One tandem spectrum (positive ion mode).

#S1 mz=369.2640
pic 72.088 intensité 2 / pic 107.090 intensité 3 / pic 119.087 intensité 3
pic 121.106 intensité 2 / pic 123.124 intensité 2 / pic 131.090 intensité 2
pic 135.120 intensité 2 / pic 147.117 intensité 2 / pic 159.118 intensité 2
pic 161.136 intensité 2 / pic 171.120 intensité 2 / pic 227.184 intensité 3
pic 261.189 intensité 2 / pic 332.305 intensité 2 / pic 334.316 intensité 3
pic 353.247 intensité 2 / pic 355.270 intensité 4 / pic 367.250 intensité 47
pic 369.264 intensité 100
Tentative composition C21H37O5+. Another ion of the same compound would help confirm this. It comes off at 330 s.

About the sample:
Organism: Mus musculus
Mass spectrometer: impact
Preparation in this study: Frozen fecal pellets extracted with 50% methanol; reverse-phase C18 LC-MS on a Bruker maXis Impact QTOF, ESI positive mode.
Run details: method: LC-MS C18 positive ESI, maXis Impact; latitude and longitude as deposited: 32.84 N, 117.26 W; infection phase: post; material: feces; time: day 10 post-infection; extract: 50% methanol; health: Chagas disease (infected); treatment: Trypanosoma cruzi infection (CL+Luc)
MassIVE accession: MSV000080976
